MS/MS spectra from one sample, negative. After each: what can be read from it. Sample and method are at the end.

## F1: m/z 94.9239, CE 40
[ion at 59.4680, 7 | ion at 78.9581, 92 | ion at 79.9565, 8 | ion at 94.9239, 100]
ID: Reads as inorganic or metal-containing ion. This scan alone may not settle the call. Estimated probability 0.78. Elutes at 5.1 min.

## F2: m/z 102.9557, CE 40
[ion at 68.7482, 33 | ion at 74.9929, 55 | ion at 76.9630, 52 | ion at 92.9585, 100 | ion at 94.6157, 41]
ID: Reads as inorganic or metal-containing ion. This scan alone may not settle the call. Estimated probability 0.78. Elutes at 5.2 min.

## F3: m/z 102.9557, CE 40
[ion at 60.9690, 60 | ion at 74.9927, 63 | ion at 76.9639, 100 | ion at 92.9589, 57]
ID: Reads as inorganic or metal-containing ion. Estimated probability 0.65. Elutes at 5.2 min.

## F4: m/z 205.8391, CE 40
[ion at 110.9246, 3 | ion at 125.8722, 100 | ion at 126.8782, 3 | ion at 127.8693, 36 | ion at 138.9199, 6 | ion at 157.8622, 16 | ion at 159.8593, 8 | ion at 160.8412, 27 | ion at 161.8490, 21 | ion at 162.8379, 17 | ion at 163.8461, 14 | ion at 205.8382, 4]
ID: Reads as inorganic or metal-containing ion. Estimated probability 0.80. Elutes at 5.2 min.

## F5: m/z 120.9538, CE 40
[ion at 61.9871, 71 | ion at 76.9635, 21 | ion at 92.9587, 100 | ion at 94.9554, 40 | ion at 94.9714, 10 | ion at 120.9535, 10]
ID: Reads as inorganic or metal-containing ion. Estimated probability 0.80. Elutes at 5.2 min.

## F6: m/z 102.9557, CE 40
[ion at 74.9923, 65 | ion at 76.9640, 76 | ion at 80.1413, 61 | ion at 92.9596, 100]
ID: Reads as inorganic or metal-containing ion. This scan alone may not settle the call. Estimated probability 0.78. Elutes at 5.3 min.

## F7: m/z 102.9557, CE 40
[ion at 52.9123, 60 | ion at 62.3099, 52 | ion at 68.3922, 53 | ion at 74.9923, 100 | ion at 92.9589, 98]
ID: Reads as inorganic or metal-containing ion. This scan alone may not settle the call. Estimated probability 0.78. Elutes at 5.3 min.

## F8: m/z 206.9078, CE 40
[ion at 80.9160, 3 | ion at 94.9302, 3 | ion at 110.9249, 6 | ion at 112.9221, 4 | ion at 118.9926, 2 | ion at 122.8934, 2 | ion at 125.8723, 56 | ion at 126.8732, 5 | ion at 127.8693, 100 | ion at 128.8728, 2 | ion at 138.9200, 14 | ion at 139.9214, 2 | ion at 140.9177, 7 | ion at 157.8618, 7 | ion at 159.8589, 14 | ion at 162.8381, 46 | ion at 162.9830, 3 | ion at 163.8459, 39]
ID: Reads as inorganic or metal-containing ion. Estimated probability 0.80. Elutes at 5.3 min.

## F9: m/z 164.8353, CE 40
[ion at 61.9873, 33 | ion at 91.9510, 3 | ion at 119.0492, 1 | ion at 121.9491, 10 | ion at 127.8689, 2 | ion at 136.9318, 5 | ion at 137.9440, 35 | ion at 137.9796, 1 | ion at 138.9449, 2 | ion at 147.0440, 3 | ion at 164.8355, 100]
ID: Reads as inorganic or metal-containing ion. Estimated probability 0.80. Elutes at 5.4 min.

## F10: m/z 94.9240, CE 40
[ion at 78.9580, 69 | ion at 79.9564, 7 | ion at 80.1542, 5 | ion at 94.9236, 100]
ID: Reads as inorganic or metal-containing ion. This scan alone may not settle the call. Estimated probability 0.78. Elutes at 5.4 min.

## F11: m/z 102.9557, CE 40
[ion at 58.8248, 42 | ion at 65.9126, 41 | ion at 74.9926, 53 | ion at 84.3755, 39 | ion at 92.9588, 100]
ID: Reads as inorganic or metal-containing ion. This scan alone may not settle the call. Estimated probability 0.78. Elutes at 5.4 min.

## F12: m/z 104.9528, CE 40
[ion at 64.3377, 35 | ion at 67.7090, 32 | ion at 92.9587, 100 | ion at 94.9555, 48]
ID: Reads as inorganic or metal-containing ion. This scan alone may not settle the call. Estimated probability 0.78. Elutes at 5.4 min.

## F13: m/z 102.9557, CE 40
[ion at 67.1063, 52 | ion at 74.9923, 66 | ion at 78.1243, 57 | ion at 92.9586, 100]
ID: Reads as inorganic or metal-containing ion. This scan alone may not settle the call. Estimated probability 0.78. Elutes at 5.4 min.

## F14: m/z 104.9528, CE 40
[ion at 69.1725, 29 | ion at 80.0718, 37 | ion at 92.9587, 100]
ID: Reads as inorganic or metal-containing ion. This scan alone may not settle the call. Estimated probability 0.78. Elutes at 5.5 min.

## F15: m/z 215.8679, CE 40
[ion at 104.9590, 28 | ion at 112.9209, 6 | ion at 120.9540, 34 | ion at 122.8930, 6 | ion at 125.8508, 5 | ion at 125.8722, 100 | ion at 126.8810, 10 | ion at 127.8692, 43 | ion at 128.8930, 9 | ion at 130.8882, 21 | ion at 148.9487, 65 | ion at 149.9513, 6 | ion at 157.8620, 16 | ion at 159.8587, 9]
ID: Reads as inorganic or metal-containing ion. Estimated probability 0.80. Elutes at 5.5 min.

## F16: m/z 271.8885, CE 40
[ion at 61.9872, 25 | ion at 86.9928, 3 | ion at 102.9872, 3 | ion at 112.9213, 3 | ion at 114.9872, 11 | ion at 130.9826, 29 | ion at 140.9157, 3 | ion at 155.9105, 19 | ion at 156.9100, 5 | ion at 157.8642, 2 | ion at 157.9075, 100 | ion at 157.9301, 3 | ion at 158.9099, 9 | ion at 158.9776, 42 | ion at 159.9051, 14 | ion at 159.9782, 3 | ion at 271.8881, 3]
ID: Reads as inorganic or metal-containing ion. Estimated probability 0.80. Elutes at 5.5 min.

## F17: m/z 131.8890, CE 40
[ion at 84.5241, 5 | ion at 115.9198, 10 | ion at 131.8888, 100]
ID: Reads as inorganic or metal-containing ion. This scan alone may not settle the call. Estimated probability 0.78. Elutes at 5.5 min.

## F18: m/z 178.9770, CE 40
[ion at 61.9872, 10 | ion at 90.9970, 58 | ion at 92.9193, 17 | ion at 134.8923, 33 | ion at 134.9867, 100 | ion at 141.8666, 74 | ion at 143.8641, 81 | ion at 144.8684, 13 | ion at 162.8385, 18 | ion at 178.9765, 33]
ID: Reads as inorganic or metal-containing ion. Estimated probability 0.80. Elutes at 5.5 min.

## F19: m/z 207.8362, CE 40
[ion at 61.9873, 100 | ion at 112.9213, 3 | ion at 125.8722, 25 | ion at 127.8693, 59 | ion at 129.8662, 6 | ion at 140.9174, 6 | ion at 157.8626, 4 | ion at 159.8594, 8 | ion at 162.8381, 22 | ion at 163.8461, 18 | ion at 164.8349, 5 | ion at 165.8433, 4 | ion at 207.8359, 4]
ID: Reads as inorganic or metal-containing ion. Estimated probability 0.80. Elutes at 5.5 min.

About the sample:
Organism: Homo sapiens
Acquired on: Thermo Q Exactive HF-X Orbitrap
Sample metadata: genotype: non-targeting control shRNA; method: negative ion mode; strain: SNU-668 Erastin-resistant; material: gastric cancer cells; sample source: NC6; chromatography: Reversed phase; ACQUITY UPLC HSS T3 (100 x 2.1 mm, 1.8 µm)
Title: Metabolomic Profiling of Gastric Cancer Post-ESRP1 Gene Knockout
